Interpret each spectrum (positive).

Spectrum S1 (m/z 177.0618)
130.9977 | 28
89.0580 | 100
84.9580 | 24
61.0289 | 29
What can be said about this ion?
Formula candidates: C4H9N4O4+ (score 0.23, explains 71%). tR 0.1 min.

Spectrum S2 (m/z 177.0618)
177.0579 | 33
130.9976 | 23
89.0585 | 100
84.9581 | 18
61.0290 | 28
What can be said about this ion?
Formula candidates: C4H9N4O4+ (score 0.26, explains 75%). tR 0.2 min.

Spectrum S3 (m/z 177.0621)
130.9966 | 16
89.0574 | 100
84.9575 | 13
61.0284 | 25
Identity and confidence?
Small ions: 61.0284 C2H5O2+. Formula candidates: C4H9N4O4+ (score 0.15, explains 79%). tR 0.3 min.

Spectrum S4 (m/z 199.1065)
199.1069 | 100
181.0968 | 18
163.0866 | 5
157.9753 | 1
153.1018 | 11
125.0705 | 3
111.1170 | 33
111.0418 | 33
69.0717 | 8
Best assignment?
Neutral losses: H2O to 181.0968, 2 H2O to 163.0866, CH2O2 to 153.1018. Ion C9H15N2O3+, likely [M+H]+ of C9H14N2O3; structure open. (p = 0.81). tR 1.0 min.

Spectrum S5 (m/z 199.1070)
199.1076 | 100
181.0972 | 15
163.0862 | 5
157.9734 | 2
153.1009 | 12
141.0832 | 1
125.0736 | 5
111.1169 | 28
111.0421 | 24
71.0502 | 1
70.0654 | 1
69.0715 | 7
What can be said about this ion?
Neutral losses: H2O to 181.0972, 2 H2O to 163.0862, CH2O2 to 153.1009. Ion C9H15N2O3+, likely [M+H]+ of C9H14N2O3; structure open. (p = 0.81). tR 1.1 min.

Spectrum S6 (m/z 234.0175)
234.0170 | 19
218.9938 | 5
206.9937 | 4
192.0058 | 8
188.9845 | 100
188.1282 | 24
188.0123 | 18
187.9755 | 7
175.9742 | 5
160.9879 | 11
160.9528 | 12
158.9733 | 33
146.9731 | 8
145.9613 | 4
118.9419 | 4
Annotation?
Reads as inorganic or metal-containing ion. (p = 0.80). tR 1.1 min.

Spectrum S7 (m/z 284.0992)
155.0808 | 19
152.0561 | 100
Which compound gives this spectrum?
Neutral losses: C5H8O4 to 152.0561. Tentative composition C10H14N5O5+. This scan alone may not settle the call. (p = 0.73). tR 1.1 min.

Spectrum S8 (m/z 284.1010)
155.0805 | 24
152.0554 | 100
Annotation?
Tentative composition C10H14N5O5+. This scan alone may not settle the call. (p = 0.69). tR 1.2 min.

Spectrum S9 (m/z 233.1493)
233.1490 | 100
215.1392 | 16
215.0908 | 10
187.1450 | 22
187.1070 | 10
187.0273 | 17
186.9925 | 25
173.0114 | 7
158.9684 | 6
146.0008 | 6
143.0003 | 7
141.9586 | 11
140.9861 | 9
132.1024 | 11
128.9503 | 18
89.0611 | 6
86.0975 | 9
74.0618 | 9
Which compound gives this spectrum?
Neutral losses: H2O to 215.1392, CH2O2 to 187.1450, C2H6O to 187.1070. Ion C10H21N2O4+, likely [M+H]+ of C10H20N2O4; structure open. tR 1.3 min.

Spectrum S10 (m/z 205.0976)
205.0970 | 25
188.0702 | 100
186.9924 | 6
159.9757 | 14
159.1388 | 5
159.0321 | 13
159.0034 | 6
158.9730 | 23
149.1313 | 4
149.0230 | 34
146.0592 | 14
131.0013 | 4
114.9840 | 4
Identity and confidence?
Neutral losses: NH3 to 188.0702. Ion C11H13N2O2+, likely [M+H]+ of C11H12N2O2; structure open. (p = 0.84). tR 5.6 min.

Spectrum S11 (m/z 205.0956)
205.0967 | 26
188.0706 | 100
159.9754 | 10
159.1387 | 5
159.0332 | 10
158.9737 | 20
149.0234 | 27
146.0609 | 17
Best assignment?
Neutral losses: NH3 to 188.0706. Ion C11H13N2O2+, likely [M+H]+ of C11H12N2O2; structure open. This scan alone may not settle the call. (p = 0.79). tR 5.6 min.

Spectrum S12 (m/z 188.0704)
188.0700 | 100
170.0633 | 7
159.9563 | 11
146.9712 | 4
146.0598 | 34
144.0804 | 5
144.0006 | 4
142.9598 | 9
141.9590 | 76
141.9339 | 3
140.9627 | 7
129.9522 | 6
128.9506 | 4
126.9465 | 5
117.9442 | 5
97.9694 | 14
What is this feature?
Neutral losses: C2H2O to 146.0598. Composition C11H10NO2+; not identified further. tR 5.7 min.

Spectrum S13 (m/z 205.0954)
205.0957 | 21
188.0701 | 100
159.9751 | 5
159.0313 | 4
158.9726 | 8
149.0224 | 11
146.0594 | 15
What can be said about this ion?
Neutral losses: NH3 to 188.0701. Likely Tryptophan, NC(Cc1c[nH]c2ccccc12)C(=O)O (C11H12N2O2, [M+H]+). (p = 0.75). tR 5.7 min.
Candidates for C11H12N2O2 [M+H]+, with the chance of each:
  Tryptophan, NC(Cc1c[nH]c2ccccc12)C(=O)O 0.75
  not listed 0.25

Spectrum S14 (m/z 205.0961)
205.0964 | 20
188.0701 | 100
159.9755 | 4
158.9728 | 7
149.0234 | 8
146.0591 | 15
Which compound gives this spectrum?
Neutral losses: NH3 to 188.0701. Likely Tryptophan, NC(Cc1c[nH]c2ccccc12)C(=O)O (C11H12N2O2, [M+H]+). (p = 0.75). tR 5.8 min.
Candidates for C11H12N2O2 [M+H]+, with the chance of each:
  Tryptophan, NC(Cc1c[nH]c2ccccc12)C(=O)O 0.75
  not listed 0.25

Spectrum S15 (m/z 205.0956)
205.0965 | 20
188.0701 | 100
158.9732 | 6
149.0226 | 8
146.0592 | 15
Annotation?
Neutral losses: NH3 to 188.0701. Likely Tryptophan, NC(Cc1c[nH]c2ccccc12)C(=O)O (C11H12N2O2, [M+H]+). (p = 0.75). tR 5.8 min.
Candidates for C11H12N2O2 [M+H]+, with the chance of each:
  Tryptophan, NC(Cc1c[nH]c2ccccc12)C(=O)O 0.75
  not listed 0.25

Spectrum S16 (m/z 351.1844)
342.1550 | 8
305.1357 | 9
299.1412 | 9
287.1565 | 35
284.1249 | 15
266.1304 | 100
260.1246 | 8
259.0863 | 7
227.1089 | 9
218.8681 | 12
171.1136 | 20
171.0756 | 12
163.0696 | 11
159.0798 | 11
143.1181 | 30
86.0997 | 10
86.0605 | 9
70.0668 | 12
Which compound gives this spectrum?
Small ions: 86.0605 C4H8NO+, 70.0668 C4H8N+. tR 8.9 min.

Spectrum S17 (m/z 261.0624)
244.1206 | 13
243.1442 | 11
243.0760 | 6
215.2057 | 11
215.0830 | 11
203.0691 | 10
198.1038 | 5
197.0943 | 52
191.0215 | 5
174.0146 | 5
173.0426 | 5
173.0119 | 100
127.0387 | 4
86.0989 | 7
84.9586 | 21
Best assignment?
Formula candidates: C7H19O6P2+ (score 0.09, explains 52%). tR 9.1 min.

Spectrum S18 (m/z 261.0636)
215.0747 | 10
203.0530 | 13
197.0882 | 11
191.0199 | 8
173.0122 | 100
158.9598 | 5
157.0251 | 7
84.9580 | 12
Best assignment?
Formula candidates: C9H14N2O5P+ (score 0.10, explains 52%). tR 9.2 min.

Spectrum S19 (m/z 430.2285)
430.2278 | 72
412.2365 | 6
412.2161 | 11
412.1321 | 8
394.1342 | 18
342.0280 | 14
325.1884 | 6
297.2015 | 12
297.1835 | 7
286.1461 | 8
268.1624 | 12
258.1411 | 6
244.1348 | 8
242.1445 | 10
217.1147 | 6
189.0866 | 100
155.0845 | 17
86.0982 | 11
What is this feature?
Neutral losses: H2O to 412.2161. Small ions: 86.0982 C5H12N+. tR 9.5 min.

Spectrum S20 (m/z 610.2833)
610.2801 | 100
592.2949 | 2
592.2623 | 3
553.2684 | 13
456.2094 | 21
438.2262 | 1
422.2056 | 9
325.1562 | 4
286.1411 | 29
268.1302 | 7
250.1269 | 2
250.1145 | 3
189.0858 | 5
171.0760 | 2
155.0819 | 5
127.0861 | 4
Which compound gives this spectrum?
Tentatively NCC(=O)N1CCCC1C(=O)N1CC(O)CC1C(=O)NCC(=O)N1CCCC1C(=O)N1CC(O)CC1C(=O)NCC(=O)O or a related isomer (C26H39N7O10, [M+H]+). (p = 0.65). tR 9.5 min.
Candidates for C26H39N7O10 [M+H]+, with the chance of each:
  NCC(=O)N1CCCC1C(=O)N1CC(O)CC1C(=O)NCC(=O)N1CCCC1C(=O)N1CC(O)CC1C(=O)NCC(=O)O 0.65
  not listed 0.35

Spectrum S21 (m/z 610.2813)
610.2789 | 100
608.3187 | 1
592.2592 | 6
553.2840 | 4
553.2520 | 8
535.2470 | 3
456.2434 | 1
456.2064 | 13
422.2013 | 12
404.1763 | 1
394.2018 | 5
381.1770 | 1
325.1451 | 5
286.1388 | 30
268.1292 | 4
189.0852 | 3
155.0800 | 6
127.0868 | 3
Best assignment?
Tentatively NCC(=O)N1CCCC1C(=O)N1CC(O)CC1C(=O)NCC(=O)N1CCCC1C(=O)N1CC(O)CC1C(=O)NCC(=O)O or a related isomer (C26H39N7O10, [M+H]+). (p = 0.62). tR 9.6 min.
Candidates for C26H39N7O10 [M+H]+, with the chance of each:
  NCC(=O)N1CCCC1C(=O)N1CC(O)CC1C(=O)NCC(=O)N1CCCC1C(=O)N1CC(O)CC1C(=O)NCC(=O)O 0.62
  not listed 0.38

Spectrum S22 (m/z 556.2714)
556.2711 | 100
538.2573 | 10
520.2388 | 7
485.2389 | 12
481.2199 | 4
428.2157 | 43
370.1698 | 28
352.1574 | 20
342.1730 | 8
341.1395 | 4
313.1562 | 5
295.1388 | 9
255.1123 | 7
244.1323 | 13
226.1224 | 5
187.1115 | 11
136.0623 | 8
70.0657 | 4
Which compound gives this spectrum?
Small ions: 70.0657 C4H8N+. Formula candidates: C22H42N3O13+ (score 0.20, explains 89%); C34H39ClN3O2+ (score 0.15, explains 93%). tR 9.7 min.

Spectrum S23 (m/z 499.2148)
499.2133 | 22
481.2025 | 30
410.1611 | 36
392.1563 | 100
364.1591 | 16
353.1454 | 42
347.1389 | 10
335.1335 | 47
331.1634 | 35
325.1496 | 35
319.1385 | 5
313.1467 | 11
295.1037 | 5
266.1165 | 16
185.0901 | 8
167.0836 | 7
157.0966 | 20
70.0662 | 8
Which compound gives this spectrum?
Neutral losses: H2O to 481.2025. Small ions: 70.0662 C4H8N+. Formula candidates: C23H32N4NaO7+ (score 0.16, explains 100%). tR 9.9 min.

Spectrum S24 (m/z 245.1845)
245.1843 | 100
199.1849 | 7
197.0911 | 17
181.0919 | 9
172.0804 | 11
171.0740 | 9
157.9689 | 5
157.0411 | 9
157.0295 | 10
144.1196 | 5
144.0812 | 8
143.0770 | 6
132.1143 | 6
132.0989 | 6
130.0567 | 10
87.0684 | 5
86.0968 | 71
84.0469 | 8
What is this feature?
Ion C12H25N2O3+, likely [M+H]+ of C12H24N2O3; structure open. tR 9.9 min.

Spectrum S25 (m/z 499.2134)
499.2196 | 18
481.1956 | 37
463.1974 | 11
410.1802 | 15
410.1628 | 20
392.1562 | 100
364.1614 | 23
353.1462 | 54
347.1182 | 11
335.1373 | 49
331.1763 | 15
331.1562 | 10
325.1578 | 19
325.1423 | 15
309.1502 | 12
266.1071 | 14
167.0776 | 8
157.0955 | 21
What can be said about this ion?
Neutral losses: 2 H2O to 463.1974. tR 10.0 min.

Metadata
MS platform: TripleTOF 5600
Study design: Aspergillus sydowii was grown at optimal (1 M) and saturated (5.13 M) NaCl to study the metabolome under hypersaline stress. Culture supernatants were compared with their matching salt media controls without the fungus.
Run details: treatment: 1 M NaCl (optimal); run type: medium control; material: culture medium; method: TripleTOF 5600+ positive, Phenyl-Hexyl nanoLC
Project: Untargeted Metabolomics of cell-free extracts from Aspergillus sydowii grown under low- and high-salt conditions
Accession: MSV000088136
